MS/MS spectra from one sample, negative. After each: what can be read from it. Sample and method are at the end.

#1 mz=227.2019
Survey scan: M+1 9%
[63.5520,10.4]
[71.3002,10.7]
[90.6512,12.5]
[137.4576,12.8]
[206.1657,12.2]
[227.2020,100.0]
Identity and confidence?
Best ion formula, uncertain: C14H27O2-. This scan alone may not settle the call. tR 19.8 min. CE 77.

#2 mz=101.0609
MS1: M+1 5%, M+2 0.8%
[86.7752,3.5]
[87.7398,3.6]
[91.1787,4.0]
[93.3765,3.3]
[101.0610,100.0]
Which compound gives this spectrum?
Composition C5H9O2-; not identified further. This scan alone may not settle the call. tR 19.8 min. CE 77.

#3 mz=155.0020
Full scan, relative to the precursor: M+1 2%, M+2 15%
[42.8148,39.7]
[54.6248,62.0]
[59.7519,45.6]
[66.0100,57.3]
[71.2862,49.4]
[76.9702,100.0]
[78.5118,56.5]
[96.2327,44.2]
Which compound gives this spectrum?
Composition C3H7O5S-; not identified further. This scan alone may not settle the call. tR 19.8 min. CE 77.

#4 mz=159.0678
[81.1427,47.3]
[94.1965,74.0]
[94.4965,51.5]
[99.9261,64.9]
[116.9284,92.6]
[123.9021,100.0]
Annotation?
Composition C8H7N4-; not identified further. This scan alone may not settle the call. Much of the strong signal is not assigned to this ion. The spectrum may be mixed. tR 19.8 min. CE 77.

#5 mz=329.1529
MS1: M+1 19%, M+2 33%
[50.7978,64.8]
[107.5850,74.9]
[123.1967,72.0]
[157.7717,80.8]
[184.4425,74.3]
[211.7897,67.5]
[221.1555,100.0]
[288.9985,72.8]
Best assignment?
Best ion formula, uncertain: C17H26ClO4-. Much of the strong signal is not assigned to this ion. tR 19.8 min. CE 77.

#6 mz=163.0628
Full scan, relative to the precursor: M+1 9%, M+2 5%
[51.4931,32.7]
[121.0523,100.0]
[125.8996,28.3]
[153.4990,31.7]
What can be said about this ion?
Likely formula C7H8N4O ([M-H]-, ion C7H7N4O-). (p = 0.81). tR 19.8 min. CE 77.
Annotated peaks: 121.0523 C5H5N4- (loss of C2H2O)

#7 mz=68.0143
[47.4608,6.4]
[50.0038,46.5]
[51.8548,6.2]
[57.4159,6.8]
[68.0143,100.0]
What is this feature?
Likely formula C3H3NO ([M-H]-, ion C3H2NO-). This scan alone may not settle the call. (p = 0.85). tR 19.8 min. CE 77.
Annotated peaks: 50.0038 C3N- (loss of H2O); 68.0143 precursor

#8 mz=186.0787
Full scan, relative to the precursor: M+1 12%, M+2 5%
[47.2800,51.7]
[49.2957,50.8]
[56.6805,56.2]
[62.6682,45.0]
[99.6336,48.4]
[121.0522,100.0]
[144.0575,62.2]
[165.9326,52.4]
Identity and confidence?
Likely formula C9H9N5 ([M-H]-, ion C9H8N5-). Much of the strong signal is not assigned to this ion. tR 19.8 min. CE 77.

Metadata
Species: Escherichia coli
Instrument: Thermo Orbitrap Exploris 240
Preparation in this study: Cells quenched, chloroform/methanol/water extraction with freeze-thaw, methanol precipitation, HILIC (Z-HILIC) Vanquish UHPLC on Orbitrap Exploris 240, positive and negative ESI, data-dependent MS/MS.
Sample metadata: strain: clinical isolate; time: 0 h; material: bacterial cell pellet; dose: 4x MIC
Project: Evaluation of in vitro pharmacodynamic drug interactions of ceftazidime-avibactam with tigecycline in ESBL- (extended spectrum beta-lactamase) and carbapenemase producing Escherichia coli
